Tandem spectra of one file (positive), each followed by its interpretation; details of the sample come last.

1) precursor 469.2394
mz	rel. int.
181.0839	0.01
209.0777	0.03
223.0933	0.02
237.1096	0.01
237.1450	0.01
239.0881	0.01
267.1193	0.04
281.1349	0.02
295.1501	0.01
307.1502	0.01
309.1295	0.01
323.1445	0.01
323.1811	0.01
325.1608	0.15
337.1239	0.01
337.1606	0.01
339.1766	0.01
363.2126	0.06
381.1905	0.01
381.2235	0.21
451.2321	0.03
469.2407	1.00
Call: Ion C22H38NaO9+, likely [M+Na]+ of C22H38O9; structure open. Eluted at 4.6 min.
Peak formulas, by exact mass: 181.0839 = C8H14NaO3+ | 209.0777 = C9H14NaO4+ | 223.0933 = C10H16NaO4+ | 237.1096 = C11H18NaO4+ | 237.1450 = C12H22NaO3+ | 239.0881 = C10H16NaO5+ | 267.1193 = C12H20NaO5+ | 281.1349 = C13H22NaO5+ | 295.1501 = C14H24NaO5+ | 307.1502 = C15H24NaO5+ | 309.1295 = C14H22NaO6+ | 323.1445 = C15H24NaO6+ | 323.1811 = C16H28NaO5+ | 325.1608 = C15H26NaO6+ | 337.1239 = C15H22NaO7+ | 337.1606 = C16H26NaO6+ | 339.1766 = C16H28NaO6+ | 363.2126 = C19H32NaO5+ | 381.1905 = C20H29O7+ loss of C2H9NaO2 | 451.2321 = C22H36NaO8+ loss of H2O | 469.2407 = C22H38NaO9+ precursor

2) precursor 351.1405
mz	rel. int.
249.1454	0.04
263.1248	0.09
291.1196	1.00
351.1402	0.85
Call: Tentative composition C16H24NaO7+. Eluted at 4.6 min.
Peak formulas, by exact mass: 249.1454 = C13H22NaO3+ | 263.1248 = C13H20NaO4+ loss of C3H4O3 | 291.1196 = C14H20NaO5+ loss of C2H4O2 | 351.1402 = C16H24NaO7+ precursor

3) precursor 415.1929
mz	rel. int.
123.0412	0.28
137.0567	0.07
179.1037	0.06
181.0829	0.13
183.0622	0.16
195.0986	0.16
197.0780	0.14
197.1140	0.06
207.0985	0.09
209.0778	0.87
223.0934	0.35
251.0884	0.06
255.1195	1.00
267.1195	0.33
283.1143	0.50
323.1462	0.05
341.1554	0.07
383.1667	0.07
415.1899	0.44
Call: Ion C18H32NaO9+, likely [M+Na]+ of C18H32O9; structure open. Eluted at 4.6 min.
Peak formulas, by exact mass: 137.0567 = C6H10NaO2+ | 179.1037 = C9H16NaO2+ | 181.0829 = C8H14NaO3+ | 183.0622 = C7H12NaO4+ | 195.0986 = C9H16NaO3+ | 197.0780 = C8H14NaO4+ | 197.1140 = C9H18NaO3+ | 207.0985 = C10H16NaO3+ | 209.0778 = C9H14NaO4+ | 223.0934 = C10H16NaO4+ | 251.0884 = C11H16NaO5+ | 255.1195 = C11H20NaO5+ | 267.1195 = C12H20NaO5+ | 283.1143 = C12H20NaO6+ | 341.1554 = C15H26NaO7+ loss of C3H6O2 | 383.1667 = C17H28NaO8+ loss of CH4O | 415.1899 = C18H32NaO9+ precursor

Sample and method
Mass spectrometer: LTQ Orbitrap Elite
This injection: material: sea spray aerosol on filter; run type: standard
Title: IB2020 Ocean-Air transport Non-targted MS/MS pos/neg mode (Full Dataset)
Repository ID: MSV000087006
